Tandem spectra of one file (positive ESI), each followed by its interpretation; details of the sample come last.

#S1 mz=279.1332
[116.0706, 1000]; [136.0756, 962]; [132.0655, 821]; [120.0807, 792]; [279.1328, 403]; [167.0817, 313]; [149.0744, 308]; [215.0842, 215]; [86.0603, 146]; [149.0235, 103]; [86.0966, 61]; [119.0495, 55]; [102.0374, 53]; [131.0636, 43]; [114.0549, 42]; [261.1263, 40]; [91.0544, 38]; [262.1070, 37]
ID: Tentatively tyrosyl-proline, NC(Cc1ccc(O)cc1)C(=O)N1CCCC1C(=O)O or a related isomer (C14H18N2O4, [M+H]+). Likely class: Carboxylic acids and derivatives. Observed at 0.6 min.
Structure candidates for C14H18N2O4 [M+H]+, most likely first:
0.31 tyrosyl-proline, NC(Cc1ccc(O)cc1)C(=O)N1CCCC1C(=O)O
0.12 NC(Cc1ccccc1)C(=O)N1CC(O)CC1C(=O)O
0.57 something else
Annotated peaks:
279.1328 = C14H19N2O4+ precursor
167.0817 = C8H11N2O2+
149.0235 = C8H5O3+
136.0756 = C8H10NO+
132.0655 = C5H10NO3+
120.0807 = C8H10N+
119.0495 = C8H7O+
116.0706 = C5H10NO2+
114.0549 = C5H8NO2+
86.0966 = C5H12N+
86.0603 = C4H8NO+

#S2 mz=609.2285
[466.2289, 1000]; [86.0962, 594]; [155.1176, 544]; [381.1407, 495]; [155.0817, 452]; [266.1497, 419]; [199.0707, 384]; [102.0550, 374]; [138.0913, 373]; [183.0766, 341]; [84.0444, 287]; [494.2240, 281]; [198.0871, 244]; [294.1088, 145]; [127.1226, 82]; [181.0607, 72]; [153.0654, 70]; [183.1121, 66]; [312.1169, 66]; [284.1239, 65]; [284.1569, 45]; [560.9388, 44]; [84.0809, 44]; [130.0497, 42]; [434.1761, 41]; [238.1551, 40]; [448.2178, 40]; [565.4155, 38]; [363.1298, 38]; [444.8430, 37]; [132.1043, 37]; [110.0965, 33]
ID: C22H38N6O12P+; most likely C22H37N6O12P as [M+H]+. No structure assigned. Observed at 1.4 min.
Annotated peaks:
266.1497 = C13H20N3O3+
198.0871 = C8H12N3O3+
183.0766 = C8H11N2O3+
181.0607 = C8H9N2O3+
155.0817 = C7H11N2O2+
138.0913 = C8H12NO+
130.0497 = C5H8NO3+
127.1226 = C7H15N2+
102.0550 = C4H8NO2+
86.0962 = C5H12N+
84.0809 = C5H10N+
84.0444 = C4H6NO+

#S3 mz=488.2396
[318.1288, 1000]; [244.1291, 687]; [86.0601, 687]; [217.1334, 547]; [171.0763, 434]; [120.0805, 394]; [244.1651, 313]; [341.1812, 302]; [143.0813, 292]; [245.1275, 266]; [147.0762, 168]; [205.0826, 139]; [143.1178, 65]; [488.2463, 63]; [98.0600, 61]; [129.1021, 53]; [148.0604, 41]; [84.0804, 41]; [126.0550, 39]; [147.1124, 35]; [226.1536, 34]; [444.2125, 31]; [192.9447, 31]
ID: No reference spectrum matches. Tentative formulas, best first: C25H34N3O7+ (score 0.13, explains 100%). Small ions: 171.0763 C7H11N2O3+, 147.0762 C5H11N2O3+, 143.1178 C7H15N2O+, 143.0813 C6H11N2O2+, 129.1021 C6H13N2O+, 120.0805 C8H10N+, 98.0600 C5H8NO+, 86.0601 C4H8NO+. Observed at 1.2 min.

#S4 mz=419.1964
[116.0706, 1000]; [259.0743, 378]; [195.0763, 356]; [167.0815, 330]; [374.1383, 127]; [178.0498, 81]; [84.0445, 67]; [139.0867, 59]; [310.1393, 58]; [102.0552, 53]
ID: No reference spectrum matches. Tentative formulas, best first: C25H27N2O4+ (score 0.75, explains 89%). Top candidate: [M+H]+ of C25H26N2O4. If C25H27N2O4+: fragment formulas: 374.1383 C23H20NO4+, 259.0743 C18H11O2+, 195.0763 C9H11N2O3+, 178.0498 C9H8NO3+, 167.0815 C8H11N2O2+, 139.0867 C7H11N2O+, 116.0706 C5H10NO2+, 102.0552 C4H8NO2+, 84.0445 C4H6NO+. Mass differences fit C2H7N to 374.1383. Observed at 0.6 min.

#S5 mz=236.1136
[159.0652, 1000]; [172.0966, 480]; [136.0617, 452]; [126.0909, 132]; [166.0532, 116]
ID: Ion formula C9H18NO6+; adduct and structure open. This scan alone may not settle the call. Observed at 0.6 min.
Annotated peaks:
172.0966 = C8H14NO3+ loss of CH2O2 + H2O
159.0652 = C7H11O4+ loss of C2H7NO2

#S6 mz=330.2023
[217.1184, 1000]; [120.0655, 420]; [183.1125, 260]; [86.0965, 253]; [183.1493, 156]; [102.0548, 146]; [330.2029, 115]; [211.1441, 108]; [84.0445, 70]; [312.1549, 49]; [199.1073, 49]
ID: Tentatively Ile-Pro-Thr, CCC(C)C(N)C(=O)N1CCCC1C(=O)NC(C(=O)O)C(C)O or a related isomer (C15H27N3O5, [M+H]+). Observed at 0.7 min.
Structure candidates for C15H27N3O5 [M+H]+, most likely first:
0.23 Ile-Pro-Thr, CCC(C)C(N)C(=O)N1CCCC1C(=O)NC(C(=O)O)C(C)O
0.09 Leu-Pro-Thr, CC(C)CC(N)C(=O)N1CCCC1C(=O)NC(C(=O)O)C(C)O
0.68 something else
Annotated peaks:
330.2029 = C15H28N3O5+ precursor
217.1184 = C9H17N2O4+
211.1441 = C11H19N2O2+
199.1073 = C9H15N2O3+
183.1493 = C10H19N2O+
183.1125 = C9H15N2O2+
120.0655 = C4H10NO3+
102.0548 = C4H8NO2+
86.0965 = C5H12N+
84.0445 = C4H6NO+

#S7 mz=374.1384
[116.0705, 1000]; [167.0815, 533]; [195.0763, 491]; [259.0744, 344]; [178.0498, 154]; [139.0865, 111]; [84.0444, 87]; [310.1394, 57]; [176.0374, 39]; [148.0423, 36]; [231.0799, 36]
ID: C15H24N3O6S+; most likely C15H23N3O6S as [M+H]+. No structure assigned. Observed at 0.6 min.
Structure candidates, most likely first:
0.13 CS(=O)CCC(NC(=O)C1CCC(=O)N1)C(=O)N1CCCC1C(=O)O as [M+H]+ (in silico)
0.06 CS(=O)CCC(NC(=O)C(N)CCC(=O)O)C(=O)N1CCCC1C(=O)O as [M+H-H2O]+ (in silico)
0.81 something else
Annotated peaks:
310.1394 = C14H20N3O5+ loss of CH4OS
259.0744 = C10H15N2O4S+
195.0763 = C9H11N2O3+
178.0498 = C9H8NO3+
167.0815 = C8H11N2O2+
139.0865 = C7H11N2O+
116.0705 = C5H10NO2+
84.0444 = C4H6NO+

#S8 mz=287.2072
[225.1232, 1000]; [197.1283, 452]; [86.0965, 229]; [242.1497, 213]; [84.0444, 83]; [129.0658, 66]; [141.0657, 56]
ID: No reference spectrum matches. Tentative formulas, best first: C13H27N4O3+ (score 0.18, explains 59%). Mass differences fit C2H7N to 242.1497. Small ions: 141.0657 C6H9N2O2+, 129.0658 C5H9N2O2+, 86.0965 C5H12N+, 84.0444 C4H6NO+. Observed at 1.2 min.

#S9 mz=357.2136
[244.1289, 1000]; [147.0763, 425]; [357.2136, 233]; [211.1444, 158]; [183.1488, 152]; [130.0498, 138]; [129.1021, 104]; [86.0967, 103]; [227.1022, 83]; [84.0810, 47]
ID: Tentatively Ile-Pro-Gln, CCC(C)C(N)C(=O)N1CCCC1C(=O)NC(CCC(N)=O)C(=O)O or a related isomer (C16H28N4O5, [M+H]+). Observed at 0.6 min.
Structure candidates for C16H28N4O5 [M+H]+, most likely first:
0.38 Ile-Pro-Gln, CCC(C)C(N)C(=O)N1CCCC1C(=O)NC(CCC(N)=O)C(=O)O
0.20 Leu-Pro-Gln, CC(C)CC(N)C(=O)N1CCCC1C(=O)NC(CCC(N)=O)C(=O)O
0.42 something else
Annotated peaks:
357.2136 = C16H29N4O5+ precursor
244.1289 = C10H18N3O4+
227.1022 = C10H15N2O4+
211.1444 = C11H19N2O2+
183.1488 = C10H19N2O+
147.0763 = C5H11N2O3+
130.0498 = C5H8NO3+
129.1021 = C6H13N2O+
86.0967 = C5H12N+
84.0810 = C5H10N+

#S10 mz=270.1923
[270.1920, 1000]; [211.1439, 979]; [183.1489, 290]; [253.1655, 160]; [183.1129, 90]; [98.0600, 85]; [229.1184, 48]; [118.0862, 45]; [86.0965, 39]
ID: Tentatively cyclo(L-Leu-Arg), CC(C)CC1NC(=O)C(CCCNC(=N)N)NC1=O or a related isomer (C12H23N5O2, [M+H]+). Likely class: Carboxylic acids and derivatives. Observed at 1.0 min.
Structure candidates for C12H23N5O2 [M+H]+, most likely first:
0.42 cyclo(L-Leu-Arg), CC(C)CC1NC(=O)C(CCCNC(=N)N)NC1=O
0.08 CCC(C)C1NC(=O)C(CCCNC(=N)N)NC1=O (in silico)
0.50 something else
Annotated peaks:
270.1920 = C12H24N5O2+ precursor
253.1655 = C12H21N4O2+ loss of NH3
211.1439 = C11H19N2O2+ loss of CH5N3
183.1489 = C10H19N2O+ loss of C2H5N3O
183.1129 = C9H15N2O2+ loss of C3H9N3
118.0862 = C5H12NO2+
98.0600 = C5H8NO+
86.0965 = C5H12N+

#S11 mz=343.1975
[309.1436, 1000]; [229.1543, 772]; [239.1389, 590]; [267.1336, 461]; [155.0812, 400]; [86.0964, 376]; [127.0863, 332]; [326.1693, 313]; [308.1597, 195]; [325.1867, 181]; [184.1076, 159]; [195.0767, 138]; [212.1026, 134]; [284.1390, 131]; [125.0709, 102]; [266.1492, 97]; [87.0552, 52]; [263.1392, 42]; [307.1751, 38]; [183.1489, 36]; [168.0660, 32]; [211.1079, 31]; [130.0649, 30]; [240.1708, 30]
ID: Tentative composition C15H27N4O5+. Observed at 1.1 min.
Annotated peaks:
326.1693 = C15H24N3O5+ loss of NH3
325.1867 = C15H25N4O4+ loss of H2O
308.1597 = C15H22N3O4+ loss of H2O + NH3
267.1336 = C13H19N2O4+ loss of C2H8N2O
266.1492 = C13H20N3O3+ loss of C2H7NO2
263.1392 = C14H19N2O3+ loss of CH8N2O2
239.1389 = C12H19N2O3+
229.1543 = C11H21N2O3+
212.1026 = C9H14N3O3+
195.0767 = C9H11N2O3+
184.1076 = C8H14N3O2+
155.0812 = C7H11N2O2+
127.0863 = C6H11N2O+
125.0709 = C6H9N2O+
87.0552 = C3H7N2O+
86.0964 = C5H12N+

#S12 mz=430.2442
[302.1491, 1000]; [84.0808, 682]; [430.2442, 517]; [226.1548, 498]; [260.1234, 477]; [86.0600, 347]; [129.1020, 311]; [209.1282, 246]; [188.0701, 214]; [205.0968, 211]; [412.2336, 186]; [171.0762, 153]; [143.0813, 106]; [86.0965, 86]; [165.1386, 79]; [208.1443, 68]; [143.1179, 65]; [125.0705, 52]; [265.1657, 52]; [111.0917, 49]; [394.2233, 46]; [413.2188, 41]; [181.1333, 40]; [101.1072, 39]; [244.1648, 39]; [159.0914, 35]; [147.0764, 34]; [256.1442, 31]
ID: Tentatively NCCCCC(N)C(=O)N1CCCC1C(=O)NC(Cc1c[nH]c2ccccc12)C(=O)O or a related isomer (C22H31N5O4, [M+H]+). This scan alone may not settle the call. Observed at 1.4 min.
Structure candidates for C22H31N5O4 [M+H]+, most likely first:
0.58 NCCCCC(N)C(=O)N1CCCC1C(=O)NC(Cc1c[nH]c2ccccc12)C(=O)O
0.42 something else
Annotated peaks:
430.2442 = C22H32N5O4+ precursor
413.2188 = C22H29N4O4+ loss of NH3
412.2336 = C22H30N5O3+ loss of H2O
394.2233 = C22H28N5O2+ loss of 2 H2O
302.1491 = C16H20N3O3+
265.1657 = C13H21N4O2+
226.1548 = C11H20N3O2+
209.1282 = C11H17N2O2+
208.1443 = C11H18N3O+
205.0968 = C11H13N2O2+
188.0701 = C11H10NO2+
181.1333 = C10H17N2O+
171.0762 = C7H11N2O3+
165.1386 = C10H17N2+
143.1179 = C7H15N2O+
143.0813 = C6H11N2O2+
129.1020 = C6H13N2O+
125.0705 = C6H9N2O+
111.0917 = C6H11N2+
86.0965 = C5H12N+
86.0600 = C4H8NO+
84.0808 = C5H10N+

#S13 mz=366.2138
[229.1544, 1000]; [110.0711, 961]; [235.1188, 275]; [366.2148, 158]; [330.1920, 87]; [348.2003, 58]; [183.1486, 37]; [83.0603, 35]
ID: Tentatively CCC(C)C(NC(=O)C1CCCN1C(=O)C(N)Cc1cnc[nH]1)C(=O)O or a related isomer (C17H27N5O4, [M+H]+). Observed at 1.3 min.
Structure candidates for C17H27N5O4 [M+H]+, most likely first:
0.29 CC(C)CC(NC(=O)C1CCCN1C(=O)C(N)Cc1cnc[nH]1)C(=O)O
0.21 CCC(C)C(NC(=O)C1CCCN1C(=O)C(N)Cc1cnc[nH]1)C(=O)O
0.50 something else
Annotated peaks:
366.2148 = C17H28N5O4+ precursor
330.1920 = C17H24N5O2+ loss of 2 H2O
235.1188 = C11H15N4O2+
229.1544 = C11H21N2O3+
110.0711 = C5H8N3+

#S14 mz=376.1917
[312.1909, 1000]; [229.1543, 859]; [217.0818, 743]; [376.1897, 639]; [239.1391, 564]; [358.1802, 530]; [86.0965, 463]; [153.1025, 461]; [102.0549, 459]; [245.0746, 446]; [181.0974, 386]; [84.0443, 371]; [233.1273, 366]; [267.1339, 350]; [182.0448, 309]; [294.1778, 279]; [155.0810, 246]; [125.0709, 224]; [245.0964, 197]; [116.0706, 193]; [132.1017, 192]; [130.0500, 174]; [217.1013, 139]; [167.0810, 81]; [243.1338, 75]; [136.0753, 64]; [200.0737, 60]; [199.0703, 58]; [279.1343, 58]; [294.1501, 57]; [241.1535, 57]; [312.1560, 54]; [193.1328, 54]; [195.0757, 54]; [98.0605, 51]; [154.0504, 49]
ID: Tentative composition C16H30N3O5S+. Observed at 1.2 min.
Annotated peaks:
376.1897 = C16H30N3O5S+ precursor
358.1802 = C16H28N3O4S+ loss of H2O
312.1909 = C15H26N3O4+ loss of CH4OS
312.1560 = C14H22N3O5+ loss of C2H8S
279.1343 = C14H19N2O4+ loss of C2H11NOS
267.1339 = C13H19N2O4+
245.0964 = C10H17N2O3S+
245.0746 = C13H13N2OS+
243.1338 = C11H19N2O4+
241.1535 = C12H21N2O3+
239.1391 = C12H19N2O3+
233.1273 = C13H17N2O2+
229.1543 = C11H21N2O3+
217.1013 = C9H17N2O2S+
217.0818 = C8H13N2O5+
200.0737 = C9H14NO2S+
199.0703 = C8H11N2O4+
195.0757 = C9H11N2O3+
193.1328 = C11H17N2O+
182.0448 = C8H8NO4+
181.0974 = C9H13N2O2+
167.0810 = C8H11N2O2+
155.0810 = C7H11N2O2+
154.0504 = C7H8NO3+
153.1025 = C8H13N2O+
136.0753 = C8H10NO+
132.1017 = C6H14NO2+
130.0500 = C5H8NO3+
125.0709 = C6H9N2O+
116.0706 = C5H10NO2+
102.0549 = C4H8NO2+
98.0605 = C5H8NO+
86.0965 = C5H12N+
84.0443 = C4H6NO+

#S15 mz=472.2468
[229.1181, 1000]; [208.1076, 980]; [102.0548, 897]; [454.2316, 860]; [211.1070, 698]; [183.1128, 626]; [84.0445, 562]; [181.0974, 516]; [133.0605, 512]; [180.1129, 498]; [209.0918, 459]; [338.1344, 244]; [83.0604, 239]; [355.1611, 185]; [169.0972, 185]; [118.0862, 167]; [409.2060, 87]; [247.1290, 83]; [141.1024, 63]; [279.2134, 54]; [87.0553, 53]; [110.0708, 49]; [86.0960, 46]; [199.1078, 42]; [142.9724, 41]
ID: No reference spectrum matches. Tentative formulas, best first: C22H38N3O6S+ (score 0.14, explains 90%). Small ions: 141.1024 C7H13N2O+, 118.0862 C5H12NO2+, 102.0548 C4H8NO2+, 87.0553 C3H7N2O+, 84.0445 C4H6NO+, 83.0604 C4H7N2+. Observed at 1.1 min.

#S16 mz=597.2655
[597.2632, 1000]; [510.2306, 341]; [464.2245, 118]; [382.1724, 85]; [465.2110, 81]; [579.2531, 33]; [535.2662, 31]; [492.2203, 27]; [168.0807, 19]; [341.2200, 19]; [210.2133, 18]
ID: C27H38N6NaO8+; most likely C27H38N6O8 as [M+Na]+. No structure assigned. Observed at 1.5 min.
Structure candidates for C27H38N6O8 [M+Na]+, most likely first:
0.43 NC(=O)CCC(NC(=O)C1CCCN1C(=O)C1CCCN1C(=O)C(N)Cc1ccccc1)C(=O)NC(CO)C(=O)O
0.57 something else
Annotated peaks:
597.2632 = C27H38N6NaO8+ precursor
579.2531 = C27H36N6NaO7+ loss of H2O
510.2306 = C24H33N5NaO6+ loss of C3H5NO2
492.2203 = C24H31N5NaO5+
341.2200 = C19H30N2NaO2+
168.0807 = C12H10N+

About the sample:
Source: Pseudomonas
Instrument: Q Exactive
Preparation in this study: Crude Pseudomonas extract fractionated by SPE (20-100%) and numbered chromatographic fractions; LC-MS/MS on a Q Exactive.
Study design: Bioactivity-guided fractionation of a crude Pseudomonas extract. The extract was separated by solid-phase extraction steps and numbered fractions, which were analysed by LC-MS/MS.
Title: Fractions Pseudomonas
